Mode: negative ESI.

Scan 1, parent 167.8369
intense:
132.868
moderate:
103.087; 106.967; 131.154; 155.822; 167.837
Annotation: Reads as inorganic or metal-containing ion. Confidence 0.65. Observed at 0.4 min. Collision energy 77.

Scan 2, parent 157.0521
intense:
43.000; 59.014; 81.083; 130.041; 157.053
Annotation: The ion is C8H5N4-. This scan alone may not settle the call. The spectrum may be mixed. Observed at 0.3 min. Collision energy 77.

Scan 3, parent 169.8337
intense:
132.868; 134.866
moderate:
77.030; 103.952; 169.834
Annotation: Reads as inorganic or metal-containing ion. This scan alone may not settle the call. Confidence 0.78. Observed at 0.4 min. Collision energy 77.

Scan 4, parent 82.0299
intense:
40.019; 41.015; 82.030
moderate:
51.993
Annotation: Ion formula probably C4H4NO-. The spectrum may be mixed. Observed at 0.3 min. Collision energy 77.

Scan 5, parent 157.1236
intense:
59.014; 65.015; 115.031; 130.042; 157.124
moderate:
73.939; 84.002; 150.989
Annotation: Ion C9H17O2-, likely [M-H]- of C9H18O2; structure open. The spectrum may be mixed. Observed at 0.3 min. Collision energy 77.

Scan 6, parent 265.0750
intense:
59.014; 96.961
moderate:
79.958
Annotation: Ion C10H17O6S-, likely [M-H]- of C10H18O6S; structure open. This scan alone may not settle the call. Confidence 0.79. Observed at 0.4 min. Collision energy 77.
Fragment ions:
  96.961 HO4S-
  59.014 C2H3O2-

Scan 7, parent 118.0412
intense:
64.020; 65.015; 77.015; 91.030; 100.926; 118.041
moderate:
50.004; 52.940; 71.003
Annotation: Ion C6H4N3-, likely [M-H]- of C6H5N3; structure open. Confidence 0.96. Observed at 0.4 min. Collision energy 77.
Fragment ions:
  118.041 C6H4N3- precursor
  91.030 C5H3N2- (loss of HCN)
  77.015 C4HN2- (loss of C2H3N)
  65.015 C3HN2- (loss of C3H3N)
  64.020 C4H2N- (loss of C2H2N2)
  50.004 C3N- (loss of C3H4N2)
Chance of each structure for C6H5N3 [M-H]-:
  7% 5H-pyrrolo[2,3-b]pyrazine, c1cnc2[nH]ccc2n1
  5% propane-1,1,3-tricarbonitrile, N#CCCC(C#N)C#N
  3% Pyrazolopyrimidine, c1cnc2ccnn2c1
  85% other

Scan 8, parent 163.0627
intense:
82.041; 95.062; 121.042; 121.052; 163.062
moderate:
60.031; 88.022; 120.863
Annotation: Ion C7H7N4O-, likely [M-H]- of C7H8N4O; structure open. Confidence 0.89. Observed at 0.4 min. Collision energy 77.
Fragment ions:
  163.062 C7H7N4O- precursor
  121.052 C5H5N4- (loss of C2H2O)
  95.062 C5H7N2- (loss of C2N2O)
  82.041 C3H4N3- (loss of C4H3NO)
Chance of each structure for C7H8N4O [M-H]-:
  5% 2,5-dimethyl-1H-[1,2,4]triazolo[1,5-a]pyrimidin-7-one, Cc1cc(=O)n2[nH]c(C)nc2n1
  4% N-(4-cyano-1-methylpyrazol-5-yl)acetamide, CC(=O)Nc1c(C#N)cnn1C
  3% CC(=O)Nc1cc(C)nn1C#N (in silico)
  88% other

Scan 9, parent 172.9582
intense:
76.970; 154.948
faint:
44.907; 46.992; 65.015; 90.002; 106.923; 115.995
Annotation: The ion is C2H5O5S2-. This scan alone may not settle the call. Confidence 0.91. Observed at 0.3 min. Collision energy 77.
Fragment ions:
  154.948 C2H3O4S2- (loss of H2O)
  76.970 CHO2S- (loss of CH4O3S)

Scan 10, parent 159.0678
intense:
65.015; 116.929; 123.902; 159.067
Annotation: Ion formula probably C8H7N4-. This scan alone may not settle the call. Much of the strong signal is not assigned to this ion. Observed at 0.4 min. Collision energy 77.

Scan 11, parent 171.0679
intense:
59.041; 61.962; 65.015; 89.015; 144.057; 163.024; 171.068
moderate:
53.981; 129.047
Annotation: The ion is C9H7N4-. This scan alone may not settle the call. Observed at 0.4 min. Collision energy 77.

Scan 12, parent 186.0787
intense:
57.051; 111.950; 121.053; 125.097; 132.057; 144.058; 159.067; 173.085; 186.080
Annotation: Ion C9H8N5-, likely [M-H]- of C9H9N5; structure open. This scan alone may not settle the call. Confidence 0.78. Observed at 0.4 min. Collision energy 77.
Fragment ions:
  186.080 C9H8N5- precursor
  159.067 C8H7N4- (loss of HCN)
  132.057 C7H6N3- (loss of C2H2N2)
  121.053 C5H5N4- (loss of C4H3N)

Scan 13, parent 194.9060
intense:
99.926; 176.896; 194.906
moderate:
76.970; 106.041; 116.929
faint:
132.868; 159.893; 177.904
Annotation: Reads as inorganic or metal-containing ion. Confidence 0.80. Observed at 0.3 min. Collision energy 77.

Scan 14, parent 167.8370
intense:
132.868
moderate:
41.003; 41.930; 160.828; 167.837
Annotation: Reads as inorganic or metal-containing ion. Confidence 0.65. Observed at 0.3 min. Collision energy 77.

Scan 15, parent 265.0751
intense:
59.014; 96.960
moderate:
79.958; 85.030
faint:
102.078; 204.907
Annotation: Ion formula probably C10H17O6S-. This scan alone may not settle the call. Confidence 0.85. Observed at 0.3 min. Collision energy 77.
Fragment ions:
  96.960 HO4S-
  85.030 C4H5O2-
  59.014 C2H3O2-

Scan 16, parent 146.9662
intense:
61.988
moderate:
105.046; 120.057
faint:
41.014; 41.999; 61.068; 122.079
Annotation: Unassigned. The spectrum may be mixed. Observed at 0.3 min. Collision energy 77.

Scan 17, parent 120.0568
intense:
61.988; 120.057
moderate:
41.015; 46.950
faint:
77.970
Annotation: The ion is C6H6N3-. This scan alone may not settle the call. Observed at 0.3 min. Collision energy 77.

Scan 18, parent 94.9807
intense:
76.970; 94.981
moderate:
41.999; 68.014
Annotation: Ion CH3O3S-, likely [M-H]- of CH4O3S; structure open. This scan alone may not settle the call. Confidence 0.72. Observed at 0.3 min. Collision energy 77.
Fragment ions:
  94.981 CH3O3S- precursor
  76.970 CHO2S- (loss of H2O)
Chance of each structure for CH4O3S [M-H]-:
  29% Methanesulfonic acid, CS(=O)(=O)O
  5% C=S(=O)(O)O
  3% hydroxymethanesulfinic acid, O=S(O)CO
  63% other

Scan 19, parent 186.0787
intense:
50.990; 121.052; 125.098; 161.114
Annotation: The ion is C9H8N5-. This scan alone may not settle the call. Much of the strong signal is not assigned to this ion. Observed at 0.3 min. Collision energy 77.

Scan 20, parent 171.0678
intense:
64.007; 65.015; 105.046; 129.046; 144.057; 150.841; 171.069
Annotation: The ion is C9H7N4-. This scan alone may not settle the call. Confidence 0.96. Observed at 0.3 min. Collision energy 77.
Fragment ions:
  171.069 C9H7N4- precursor
  144.057 C8H6N3- (loss of HCN)
  129.046 C8H5N2- (loss of CH2N2)
  105.046 C6H5N2- (loss of C3H2N2)
  65.015 C3HN2-
  64.007 C3N2-•

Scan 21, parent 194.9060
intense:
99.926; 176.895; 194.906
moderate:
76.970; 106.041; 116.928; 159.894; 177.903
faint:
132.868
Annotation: Reads as inorganic or metal-containing ion. Confidence 0.80. Observed at 0.4 min. Collision energy 77.

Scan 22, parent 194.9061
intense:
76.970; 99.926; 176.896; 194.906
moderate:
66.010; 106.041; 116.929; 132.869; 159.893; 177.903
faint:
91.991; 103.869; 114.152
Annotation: Reads as inorganic or metal-containing ion. Confidence 0.80. Observed at 0.3 min. Collision energy 77.

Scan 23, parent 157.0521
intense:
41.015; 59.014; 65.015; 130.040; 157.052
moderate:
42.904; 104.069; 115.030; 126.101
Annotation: Ion C8H5N4-, likely [M-H]- of C8H6N4; structure open. The spectrum may be mixed. Observed at 0.4 min. Collision energy 77.

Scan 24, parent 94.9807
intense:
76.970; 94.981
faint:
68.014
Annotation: Ion CH3O3S-, likely [M-H]- of CH4O3S; structure open. This scan alone may not settle the call. Confidence 0.72. Observed at 0.4 min. Collision energy 77.
Fragment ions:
  94.981 CH3O3S- precursor
  76.970 CHO2S- (loss of H2O)
Chance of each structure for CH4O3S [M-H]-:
  29% Methanesulfonic acid, CS(=O)(=O)O
  5% C=S(=O)(O)O
  3% hydroxymethanesulfinic acid, O=S(O)CO
  63% other

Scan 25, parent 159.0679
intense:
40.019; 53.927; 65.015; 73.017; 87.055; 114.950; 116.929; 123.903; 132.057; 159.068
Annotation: Ion formula probably C8H7N4-. Much of the strong signal is not assigned to this ion. The spectrum may be mixed. Observed at 0.3 min. Collision energy 77.

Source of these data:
Organism or sample type: Escherichia coli
Mass spectrometer: Thermo Orbitrap Exploris 240
Material: bacterial cell pellet
Dose: 4x MIC
Time: 4 h
Strain: clinical isolate
Study: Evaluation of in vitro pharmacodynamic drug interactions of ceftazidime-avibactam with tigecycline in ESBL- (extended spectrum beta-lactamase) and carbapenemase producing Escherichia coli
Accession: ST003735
